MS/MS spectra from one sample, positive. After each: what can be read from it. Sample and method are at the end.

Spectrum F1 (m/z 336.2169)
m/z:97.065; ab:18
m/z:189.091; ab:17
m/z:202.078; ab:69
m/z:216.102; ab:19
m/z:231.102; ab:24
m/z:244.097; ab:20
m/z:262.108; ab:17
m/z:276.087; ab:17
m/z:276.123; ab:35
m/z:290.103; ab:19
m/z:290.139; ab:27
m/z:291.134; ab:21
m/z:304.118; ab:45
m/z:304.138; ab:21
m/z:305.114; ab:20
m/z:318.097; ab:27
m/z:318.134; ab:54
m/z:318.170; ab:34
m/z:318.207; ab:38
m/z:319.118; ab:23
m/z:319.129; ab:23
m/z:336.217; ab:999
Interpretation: Best ion formula, uncertain: C19H30NO4+. A better scan would help confirm this. RT = 3.9 min

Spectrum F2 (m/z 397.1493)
m/z:202.078; ab:999
m/z:217.086; ab:223; assignment:C13H13O3+ (loss of C6H12O6)
m/z:231.102; ab:215; assignment:C14H15O3+ (loss of C5H10O6)
m/z:241.086; ab:187
m/z:245.081; ab:188; assignment:C14H13O4+ (loss of C5H12O5)
m/z:245.117; ab:221; assignment:C15H17O3+ (loss of C4H8O6)
m/z:259.096; ab:185; assignment:C15H15O4+ (loss of C4H10O5)
m/z:273.112; ab:328; assignment:C16H17O4+ (loss of C3H8O5)
m/z:287.128; ab:246; assignment:C17H19O4+ (loss of C2H6O5)
m/z:291.123; ab:196; assignment:C16H19O5+ (loss of C3H6O4)
m/z:301.107; ab:278; assignment:C17H17O5+ (loss of C2H8O4)
m/z:305.102; ab:220; assignment:C16H17O6+ (loss of C3H8O3)
m/z:315.123; ab:348; assignment:C18H19O5+ (loss of CH6O4)
m/z:319.118; ab:262; assignment:C17H19O6+ (loss of C2H6O3)
m/z:319.129; ab:189
m/z:333.134; ab:334; assignment:C18H21O6+ (loss of CH2O2 + H2O)
m/z:351.144; ab:193; assignment:C18H23O7+ (loss of CH2O2)
m/z:361.128; ab:393; assignment:C19H21O7+ (loss of 2 H2O)
m/z:365.135; ab:448
m/z:379.138; ab:349; assignment:C19H23O8+ (loss of H2O)
m/z:379.151; ab:246
m/z:397.147; ab:498; assignment:C19H25O9+ (precursor)
Interpretation: C19H25O9+; most likely C19H24O9 as [M+H]+. No structure assigned. RT = 3.9 min

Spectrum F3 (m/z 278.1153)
m/z:70.065; ab:90; assignment:C4H8N+
m/z:95.085; ab:50; assignment:C7H11+ (loss of C5H10ClNO4)
m/z:97.065; ab:104; assignment:C6H9O+ (loss of C6H12ClNO3)
m/z:115.075; ab:111; assignment:C6H11O2+ (loss of C6H10ClNO2)
m/z:120.081; ab:169; assignment:C8H10N+ (loss of C4H11ClO4)
m/z:121.084; ab:142
m/z:122.096; ab:409; assignment:C8H12N+ (loss of C4H9ClO4)
m/z:130.086; ab:505; assignment:C6H12NO2+ (loss of C6H9ClO2)
m/z:131.090; ab:321
m/z:150.091; ab:51; assignment:C9H12NO+ (loss of C3H9ClO3)
m/z:181.019; ab:44
m/z:182.118; ab:485; assignment:C10H16NO2+ (loss of C2H5ClO2)
m/z:202.078; ab:121
m/z:218.094; ab:658; assignment:C10H17ClNO2+ (loss of C2H4O2)
m/z:218.117; ab:55
m/z:242.139; ab:480; assignment:C12H20NO4+ (loss of HCl)
m/z:246.076; ab:44
m/z:246.112; ab:121
m/z:259.938; ab:126
m/z:260.092; ab:71
m/z:260.128; ab:108
m/z:278.115; ab:999; assignment:C12H21ClNO4+ (precursor)
Interpretation: C12H21ClNO4+; most likely C12H20ClNO4 as [M+H]+. No structure assigned. RT = 3.9 min

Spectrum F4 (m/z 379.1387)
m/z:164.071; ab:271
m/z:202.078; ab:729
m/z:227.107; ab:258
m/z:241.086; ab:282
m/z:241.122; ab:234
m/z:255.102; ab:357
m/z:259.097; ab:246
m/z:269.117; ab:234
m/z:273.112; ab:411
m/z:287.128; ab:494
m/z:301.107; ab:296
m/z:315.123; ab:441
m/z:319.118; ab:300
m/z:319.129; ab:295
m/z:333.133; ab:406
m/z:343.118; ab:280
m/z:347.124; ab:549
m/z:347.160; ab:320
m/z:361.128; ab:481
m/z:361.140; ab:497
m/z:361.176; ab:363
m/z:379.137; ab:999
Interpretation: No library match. No formula scored well. Neutral losses: H2O to 361.128, CH2O2 to 333.133, C2H4O2 to 319.118, CH2O2 + H2O to 315.123. RT = 3.9 min

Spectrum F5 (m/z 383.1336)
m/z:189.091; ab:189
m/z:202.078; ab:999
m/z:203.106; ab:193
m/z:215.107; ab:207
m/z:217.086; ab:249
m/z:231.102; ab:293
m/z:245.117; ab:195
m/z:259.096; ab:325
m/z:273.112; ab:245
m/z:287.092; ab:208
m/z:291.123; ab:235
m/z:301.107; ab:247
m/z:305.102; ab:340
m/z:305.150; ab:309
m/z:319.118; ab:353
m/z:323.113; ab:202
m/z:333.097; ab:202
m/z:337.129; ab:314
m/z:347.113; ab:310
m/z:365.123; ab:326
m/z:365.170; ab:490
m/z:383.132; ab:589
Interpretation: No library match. No formula scored well. Neutral losses: H2O to 365.123, 2 H2O to 347.113, CH2O2 to 337.129, CH2O2 + H2O to 319.118. RT = 4.0 min

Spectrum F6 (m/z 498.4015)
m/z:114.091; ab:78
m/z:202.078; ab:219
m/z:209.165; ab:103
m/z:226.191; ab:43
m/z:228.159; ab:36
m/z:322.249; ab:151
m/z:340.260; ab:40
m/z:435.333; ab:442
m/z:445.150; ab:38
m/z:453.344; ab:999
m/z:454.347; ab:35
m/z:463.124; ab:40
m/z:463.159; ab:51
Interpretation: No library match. No formula scored well. Neutral losses: C2H7N to 453.344. By mass alone: 114.091 C6H12NO+. RT = 4.0 min

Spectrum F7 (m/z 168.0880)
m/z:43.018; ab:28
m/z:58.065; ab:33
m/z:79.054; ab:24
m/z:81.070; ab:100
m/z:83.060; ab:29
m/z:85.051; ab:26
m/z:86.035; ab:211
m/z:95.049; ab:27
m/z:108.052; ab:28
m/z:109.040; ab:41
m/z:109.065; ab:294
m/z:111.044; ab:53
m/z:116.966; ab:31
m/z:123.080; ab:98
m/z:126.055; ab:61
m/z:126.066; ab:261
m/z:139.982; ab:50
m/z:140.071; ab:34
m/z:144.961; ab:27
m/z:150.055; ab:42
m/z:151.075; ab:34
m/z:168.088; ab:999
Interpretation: The ion is C6H10N5O+. A better scan would help confirm this. RT = 4.0 min

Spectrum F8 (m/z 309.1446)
m/z:102.055; ab:503; assignment:C4H8NO2+
m/z:120.081; ab:844; assignment:C8H10N+ (loss of C7H11NO5)
m/z:130.065; ab:102; assignment:C9H8N+ (loss of C6H13NO5)
m/z:136.076; ab:185; assignment:C8H10NO+ (loss of C7H11NO4)
m/z:163.075; ab:120; assignment:C10H11O2+ (loss of C5H10N2O3)
m/z:175.087; ab:209; assignment:C10H11N2O+ (loss of C5H10O4)
m/z:180.102; ab:999; assignment:C10H14NO2+ (loss of C5H7NO3)
m/z:189.091; ab:113; assignment:C12H13O2+ (loss of C3H8N2O3)
m/z:200.071; ab:216; assignment:C12H10NO2+ (loss of C3H11NO3)
m/z:202.078; ab:174
m/z:203.107; ab:107; assignment:C13H15O2+ (loss of C2H6N2O3)
m/z:231.102; ab:111; assignment:C14H15O3+ (loss of CH6N2O2)
m/z:235.108; ab:160; assignment:C12H15N2O3+ (loss of C3H6O2)
m/z:245.117; ab:103
m/z:249.123; ab:441; assignment:C13H17N2O3+ (loss of C2H4O2)
m/z:260.092; ab:166; assignment:C14H14NO4+ (loss of CH7NO)
m/z:263.128; ab:112
m/z:277.118; ab:211; assignment:C14H17N2O4+ (loss of CH4O)
m/z:291.123; ab:138
m/z:291.134; ab:108; assignment:C15H19N2O4+ (loss of H2O)
m/z:292.118; ab:147; assignment:C15H18NO5+ (loss of NH3)
m/z:309.145; ab:627; assignment:C15H21N2O5+ (precursor)
Interpretation: [M+H]+ of C15H20N2O5; a weak lead is COC(=O)CC(N)C(=O)NC(Cc1ccccc1)C(=O)OC or something close to it. Class: Carboxylic acids and derivatives. RT = 4.0 min.
Ranked candidates for C15H20N2O5 [M+H]+: COC(=O)CC(N)C(=O)NC(Cc1ccccc1)C(=O)OC 0.49; other 0.51

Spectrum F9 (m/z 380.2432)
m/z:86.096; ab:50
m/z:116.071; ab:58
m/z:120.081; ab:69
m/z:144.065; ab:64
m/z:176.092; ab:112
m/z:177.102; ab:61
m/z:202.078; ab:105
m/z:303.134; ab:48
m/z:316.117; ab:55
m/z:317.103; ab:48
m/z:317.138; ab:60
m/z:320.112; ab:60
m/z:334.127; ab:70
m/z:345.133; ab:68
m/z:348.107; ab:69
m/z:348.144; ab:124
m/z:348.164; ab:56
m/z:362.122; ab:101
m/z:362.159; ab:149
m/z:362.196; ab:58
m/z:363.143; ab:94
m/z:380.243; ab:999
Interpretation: Best ion formula, uncertain: C21H34NO5+. This ion alone may not settle the call. RT = 4.0 min

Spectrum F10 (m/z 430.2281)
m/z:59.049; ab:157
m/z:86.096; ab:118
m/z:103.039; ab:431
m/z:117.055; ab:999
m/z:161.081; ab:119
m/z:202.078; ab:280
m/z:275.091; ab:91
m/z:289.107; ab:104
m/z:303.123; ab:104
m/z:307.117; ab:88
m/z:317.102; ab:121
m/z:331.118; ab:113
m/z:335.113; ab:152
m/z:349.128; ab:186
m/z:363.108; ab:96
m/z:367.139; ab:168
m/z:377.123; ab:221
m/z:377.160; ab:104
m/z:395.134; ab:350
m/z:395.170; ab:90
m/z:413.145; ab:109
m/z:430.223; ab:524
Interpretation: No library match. No formula scored well. By mass alone: 161.081 C7H13O4+, 117.055 C5H9O3+, 103.039 C4H7O3+, 86.096 C5H12N+, 59.049 C3H7O+. RT = 4.1 min

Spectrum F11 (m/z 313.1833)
m/z:91.054; ab:612; assignment:C7H7+
m/z:107.085; ab:544; assignment:C8H11+
m/z:119.085; ab:601; assignment:C9H11+ (loss of C8H18O3S)
m/z:121.101; ab:523
m/z:151.075; ab:529; assignment:C9H11O2+ (loss of C8H18OS)
m/z:156.066; ab:647
m/z:161.096; ab:542; assignment:C11H13O+ (loss of C6H16O2S)
m/z:175.075; ab:740
m/z:189.091; ab:838
m/z:193.086; ab:727; assignment:C11H13O3+ (loss of C6H16S)
m/z:202.078; ab:906
m/z:203.107; ab:679
m/z:207.102; ab:827; assignment:C12H15O3+ (loss of C5H14S)
m/z:217.086; ab:705
m/z:235.096; ab:965
m/z:249.112; ab:999
m/z:253.107; ab:620
m/z:267.123; ab:575
m/z:277.107; ab:696
m/z:295.118; ab:964
m/z:295.173; ab:644; assignment:C17H27O2S+ (loss of H2O)
m/z:313.185; ab:892; assignment:C17H29O3S+ (precursor)
Interpretation: Best ion formula, uncertain: C17H29O3S+. A better scan would help confirm this. RT = 4.1 min

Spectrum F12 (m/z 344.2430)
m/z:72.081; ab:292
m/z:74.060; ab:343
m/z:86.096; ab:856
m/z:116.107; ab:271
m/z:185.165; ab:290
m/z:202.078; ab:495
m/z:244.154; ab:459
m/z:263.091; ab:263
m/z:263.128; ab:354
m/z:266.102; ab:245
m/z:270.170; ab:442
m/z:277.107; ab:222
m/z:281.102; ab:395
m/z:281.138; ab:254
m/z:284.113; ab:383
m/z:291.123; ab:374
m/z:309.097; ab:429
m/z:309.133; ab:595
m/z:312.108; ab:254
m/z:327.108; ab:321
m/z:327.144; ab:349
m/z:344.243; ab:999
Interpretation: The ion is C18H34NO5+. A better scan would help confirm this. RT = 4.2 min

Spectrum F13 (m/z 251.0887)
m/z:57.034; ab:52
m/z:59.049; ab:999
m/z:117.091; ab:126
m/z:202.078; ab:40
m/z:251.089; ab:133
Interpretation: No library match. No formula scored well. By mass alone: 117.091 C6H13O2+, 59.049 C3H7O+, 57.034 C3H5O+. RT = 4.2 min

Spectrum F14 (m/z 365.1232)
m/z:202.078; ab:473
m/z:215.107; ab:210; assignment:C14H15O2+ (loss of C4H6O6)
m/z:227.107; ab:243; assignment:C15H15O2+ (loss of C3H6O6)
m/z:229.122; ab:201; assignment:C15H17O2+ (loss of C3H4O6)
m/z:245.117; ab:221; assignment:C15H17O3+ (loss of C3H4O5)
m/z:259.097; ab:254; assignment:C15H15O4+ (loss of C3H6O4)
m/z:259.133; ab:203; assignment:C16H19O3+ (loss of C2H2O5)
m/z:273.113; ab:293; assignment:C16H17O4+ (loss of C2H4O4)
m/z:287.092; ab:248; assignment:C16H15O5+ (loss of C2H6O3)
m/z:287.128; ab:256; assignment:C17H19O4+ (loss of CH2O4)
m/z:301.108; ab:286; assignment:C17H17O5+ (loss of CH2O2 + H2O)
m/z:301.143; ab:332
m/z:305.102; ab:210; assignment:C16H17O6+ (loss of C2H4O2)
m/z:305.150; ab:233
m/z:319.118; ab:353; assignment:C17H19O6+ (loss of CH2O2)
m/z:329.139; ab:278
m/z:333.109; ab:238
m/z:333.144; ab:504
m/z:347.113; ab:368; assignment:C18H19O7+ (loss of H2O)
m/z:347.149; ab:399
m/z:347.161; ab:250
m/z:365.122; ab:999; assignment:C18H21O8+ (precursor)
Interpretation: The ion is C18H21O8+. RT = 4.2 min

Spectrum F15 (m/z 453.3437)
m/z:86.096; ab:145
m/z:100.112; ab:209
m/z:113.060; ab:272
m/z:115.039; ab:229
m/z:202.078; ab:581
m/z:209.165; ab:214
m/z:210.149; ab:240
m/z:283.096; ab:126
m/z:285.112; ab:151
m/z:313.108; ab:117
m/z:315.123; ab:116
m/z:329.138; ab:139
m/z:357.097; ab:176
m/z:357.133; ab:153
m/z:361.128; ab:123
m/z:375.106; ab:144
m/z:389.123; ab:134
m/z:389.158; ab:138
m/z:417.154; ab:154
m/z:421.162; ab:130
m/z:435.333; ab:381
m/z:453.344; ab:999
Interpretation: The ion is C24H45N4O4+. A better scan would help confirm this. RT = 4.2 min

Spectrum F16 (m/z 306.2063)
m/z:85.065; ab:40; assignment:C5H9O+
m/z:101.060; ab:41; assignment:C5H9O2+
m/z:123.117; ab:30; assignment:C9H15+ (loss of C9H13NO3)
m/z:130.086; ab:39; assignment:C6H12NO2+ (loss of C12H16O)
m/z:149.060; ab:258; assignment:C9H9O2+ (loss of C9H19NO)
m/z:166.086; ab:135; assignment:C9H12NO2+ (loss of C9H16O)
m/z:186.149; ab:27; assignment:C10H20NO2+ (loss of C8H8O)
m/z:201.091; ab:28
m/z:202.078; ab:66
m/z:206.117; ab:388; assignment:C12H16NO2+ (loss of C6H12O)
m/z:229.086; ab:26
m/z:232.133; ab:31; assignment:C14H18NO2+ (loss of C4H10O)
m/z:246.113; ab:51
m/z:260.128; ab:36
m/z:261.112; ab:27
m/z:274.107; ab:38
m/z:274.144; ab:32
m/z:275.139; ab:33
m/z:288.123; ab:62
m/z:288.159; ab:32
m/z:288.196; ab:25; assignment:C18H26NO2+ (loss of H2O)
m/z:306.206; ab:999; assignment:C18H28NO3+ (precursor)
Interpretation: C18H28NO3+; most likely C18H27NO3 as [M+H]+. No structure assigned. RT = 4.3 min

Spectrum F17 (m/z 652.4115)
m/z:70.065; ab:220
m/z:83.049; ab:116; assignment:C5H7O+
m/z:84.044; ab:156
m/z:84.081; ab:118
m/z:86.096; ab:239
m/z:87.044; ab:176; assignment:C4H7O2+
m/z:89.060; ab:896; assignment:C4H9O2+
m/z:95.049; ab:149; assignment:C6H7O+
m/z:97.028; ab:118; assignment:C5H5O2+
m/z:98.060; ab:109
m/z:99.044; ab:177; assignment:C5H7O2+
m/z:111.044; ab:119; assignment:C6H7O2+
m/z:113.060; ab:106; assignment:C6H9O2+
m/z:116.071; ab:145
m/z:123.044; ab:116; assignment:C7H7O2+
m/z:125.060; ab:155; assignment:C7H9O2+
m/z:133.086; ab:509; assignment:C6H13O3+
m/z:137.060; ab:118; assignment:C8H9O2+
m/z:138.055; ab:144
m/z:177.112; ab:186; assignment:C8H17O4+
m/z:202.078; ab:999
m/z:203.081; ab:118
Interpretation: Best ion formula, uncertain: C28H62NO15+. RT = 4.3 min

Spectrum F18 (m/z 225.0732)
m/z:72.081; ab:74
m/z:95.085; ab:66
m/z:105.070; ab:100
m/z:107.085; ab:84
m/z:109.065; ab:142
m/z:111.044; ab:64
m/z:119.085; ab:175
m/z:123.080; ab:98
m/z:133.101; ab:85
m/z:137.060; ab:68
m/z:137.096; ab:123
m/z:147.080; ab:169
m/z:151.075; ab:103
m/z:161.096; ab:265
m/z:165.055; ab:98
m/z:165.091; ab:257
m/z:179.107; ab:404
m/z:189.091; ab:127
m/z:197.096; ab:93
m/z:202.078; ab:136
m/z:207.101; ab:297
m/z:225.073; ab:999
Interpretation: Best ion formula, uncertain: C9H14NaO5+. RT = 4.3 min

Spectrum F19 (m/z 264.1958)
m/z:58.065; ab:50; assignment:C3H8N+
m/z:69.070; ab:31; assignment:C5H9+ (loss of C11H17NO2)
m/z:91.054; ab:447; assignment:C7H7+ (loss of C9H19NO2)
m/z:129.091; ab:34; assignment:C7H13O2+ (loss of C9H13N)
m/z:172.133; ab:290; assignment:C9H18NO2+ (loss of C7H8)
m/z:202.078; ab:108
m/z:204.102; ab:23
m/z:232.061; ab:17
m/z:232.097; ab:54
m/z:232.133; ab:33
m/z:232.152; ab:15
m/z:246.113; ab:24
m/z:264.196; ab:999; assignment:C16H26NO2+ (precursor)
Interpretation: C16H26NO2+; most likely C16H26NO2 as [M]+. No structure assigned. RT = 4.3 min.
Ranked candidates for C16H26NO2 [M]+: COC(=O)CCCCC[N+](C)(C)Cc1ccccc1 (in silico) 0.07; C[N+](C)(CCCCCCC(=O)O)Cc1ccccc1 (in silico) 0.04; other 0.89

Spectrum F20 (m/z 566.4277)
m/z:60.935; ab:19
m/z:62.937; ab:52
m/z:96.081; ab:33; assignment:C6H10N+
m/z:113.107; ab:19; assignment:C6H13N2+
m/z:114.091; ab:191; assignment:C6H12NO+
m/z:202.078; ab:83
m/z:209.165; ab:161; assignment:C12H21N2O+
m/z:226.191; ab:58; assignment:C12H24N3O+
m/z:227.175; ab:24; assignment:C12H23N2O2+
m/z:228.159; ab:71; assignment:C12H22NO3+
m/z:321.265; ab:17; assignment:C18H33N4O+
m/z:322.249; ab:137; assignment:C18H32N3O2+
m/z:339.275; ab:43; assignment:C18H35N4O2+
m/z:340.260; ab:19; assignment:C18H34N3O3+
m/z:341.243; ab:42; assignment:C18H33N2O4+
m/z:434.349; ab:12
m/z:435.333; ab:128; assignment:C24H43N4O3+ (loss of C6H13NO2)
m/z:452.360; ab:25; assignment:C24H46N5O3+ (loss of C6H10O2)
m/z:453.343; ab:41; assignment:C24H45N4O4+ (loss of C6H11NO)
m/z:548.417; ab:353; assignment:C30H54N5O4+ (loss of H2O)
m/z:549.421; ab:15
m/z:566.427; ab:999; assignment:C30H56N5O5+ (precursor)
Interpretation: [M+H]+ of C30H55N5O5; best candidate, uncertain: O=C1CCCCCNC(=O)CCCCCNC(=O)CCCCCNC(=O)CCCCCNC(=O)CCCCCN1. RT = 4.4 min.
Ranked candidates for C30H55N5O5 [M+H]+: O=C1CCCCCNC(=O)CCCCCNC(=O)CCCCCNC(=O)CCCCCNC(=O)CCCCCN1 0.58; other 0.42

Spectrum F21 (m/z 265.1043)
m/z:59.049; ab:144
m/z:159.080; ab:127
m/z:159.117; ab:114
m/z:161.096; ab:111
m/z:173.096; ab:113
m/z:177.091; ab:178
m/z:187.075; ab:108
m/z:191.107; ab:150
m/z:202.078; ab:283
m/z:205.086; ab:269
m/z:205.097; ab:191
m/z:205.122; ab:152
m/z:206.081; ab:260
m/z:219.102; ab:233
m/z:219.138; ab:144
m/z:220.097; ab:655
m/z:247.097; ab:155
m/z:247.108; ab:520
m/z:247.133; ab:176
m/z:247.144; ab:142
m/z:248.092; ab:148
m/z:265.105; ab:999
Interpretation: The ion is C12H18NaO5+. A better scan would help confirm this. RT = 4.4 min

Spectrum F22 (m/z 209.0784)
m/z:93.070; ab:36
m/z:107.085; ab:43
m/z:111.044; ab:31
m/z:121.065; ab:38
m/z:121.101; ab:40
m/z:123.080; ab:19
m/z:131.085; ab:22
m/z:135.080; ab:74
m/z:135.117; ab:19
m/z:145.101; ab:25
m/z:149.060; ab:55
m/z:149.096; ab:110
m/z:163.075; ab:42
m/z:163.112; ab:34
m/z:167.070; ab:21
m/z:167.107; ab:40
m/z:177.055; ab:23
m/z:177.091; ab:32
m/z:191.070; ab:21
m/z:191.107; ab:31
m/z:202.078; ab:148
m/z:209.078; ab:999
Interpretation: Best ion formula, uncertain: C9H14NaO4+. RT = 4.4 min

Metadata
Source given for the study: environmental samples
Study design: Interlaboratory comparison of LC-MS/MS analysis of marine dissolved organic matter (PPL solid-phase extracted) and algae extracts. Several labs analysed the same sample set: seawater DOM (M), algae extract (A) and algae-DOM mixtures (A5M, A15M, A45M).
Material: algae extract 5% in marine DOM
Method: laboratory 19
Extract: PPL solid-phase extraction
Dataset: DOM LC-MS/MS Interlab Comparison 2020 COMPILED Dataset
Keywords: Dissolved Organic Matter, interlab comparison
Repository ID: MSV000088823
